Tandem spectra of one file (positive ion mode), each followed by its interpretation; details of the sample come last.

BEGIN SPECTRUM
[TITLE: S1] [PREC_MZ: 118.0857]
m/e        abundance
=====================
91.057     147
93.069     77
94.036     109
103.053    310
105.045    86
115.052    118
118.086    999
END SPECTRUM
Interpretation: The ion is C5H12NO2+. Observed at 1.1 min.

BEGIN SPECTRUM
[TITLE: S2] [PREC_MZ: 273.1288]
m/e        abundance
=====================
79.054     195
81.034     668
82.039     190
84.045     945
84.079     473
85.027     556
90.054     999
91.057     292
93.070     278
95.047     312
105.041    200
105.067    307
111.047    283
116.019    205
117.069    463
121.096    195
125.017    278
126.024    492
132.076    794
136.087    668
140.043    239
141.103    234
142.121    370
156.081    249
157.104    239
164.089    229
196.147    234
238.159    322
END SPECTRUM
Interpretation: By mass alone: 121.096 C4H13N2O2+, 93.070 C7H9+, 90.054 C3H8NO2+, 84.079 C5H10N+, 84.045 C4H6NO+, 81.034 C5H5O+, 79.054 C6H7+. Formula: undetermined. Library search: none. Observed at 2.3 min.

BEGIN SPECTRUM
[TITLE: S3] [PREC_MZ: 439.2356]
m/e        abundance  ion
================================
79.054     672        C6H7+
81.032     575
81.071     654        C6H9+
83.051     475
85.028     238        C4H5O2+
91.054     999        C7H7+
93.067     286
95.050     529        C6H7O+
95.085     212        C7H11+
103.054    204        C8H7+
105.071    646        C8H9+
107.048    388
107.084    227
117.069    386        C9H9+
121.063    516
128.062    233
129.070    508        C10H9+
131.085    475        C10H11+
133.062    235
137.060    212        C8H9O2+
141.069    230        C11H9+
147.078    243
154.078    253
155.060    197
171.079    227
197.096    207        C14H13O+
219.103    307        C13H15O3+
437.252    447
END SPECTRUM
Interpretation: Ion formula probably C23H35O8+. A better scan would help confirm this. Observed at 2.9 min.

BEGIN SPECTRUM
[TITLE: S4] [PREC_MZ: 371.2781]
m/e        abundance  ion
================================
79.054     999        C6H7+
81.035     154        C5H5O+
81.073     250
83.046     196
83.087     174
85.026     120
91.055     240        C7H7+
93.069     382        C7H9+
95.052     179
95.087     414        C7H11+
97.063     179
105.044    306
105.069    453        C8H9+
107.086    301        C8H11+
109.103    257
117.069    223        C9H9+
119.085    350        C9H11+
121.100    370        C9H13+
135.108    125
151.113    127
161.063    152
169.122    127        C10H17O2+
179.141    255
183.116    166        C14H15+ loss of C7H24O5
308.265    140
309.259    157
353.269    272        C21H37O4+ loss of H2O
369.281    149
END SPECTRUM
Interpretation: Ion formula probably C21H39O5+. Observed at 3.5 min.

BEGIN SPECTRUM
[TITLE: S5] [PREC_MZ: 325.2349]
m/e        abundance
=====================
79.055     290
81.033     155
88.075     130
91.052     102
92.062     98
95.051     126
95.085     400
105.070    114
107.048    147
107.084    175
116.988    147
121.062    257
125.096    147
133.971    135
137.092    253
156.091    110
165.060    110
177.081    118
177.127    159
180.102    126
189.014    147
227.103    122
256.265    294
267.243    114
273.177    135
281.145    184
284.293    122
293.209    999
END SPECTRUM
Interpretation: Ion formula probably C19H33O4+. A better scan would help confirm this. Much of the strong signal is not assigned to this ion. Observed at 4.4 min.

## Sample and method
Source: Mus musculus
Mass spectrometer: maXis
Study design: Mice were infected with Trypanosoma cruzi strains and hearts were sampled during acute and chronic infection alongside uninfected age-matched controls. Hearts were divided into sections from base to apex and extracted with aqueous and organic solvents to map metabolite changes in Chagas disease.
Sample: health: chronic Trypanosoma cruzi infection (Chagas disease); material: heart tissue
Study: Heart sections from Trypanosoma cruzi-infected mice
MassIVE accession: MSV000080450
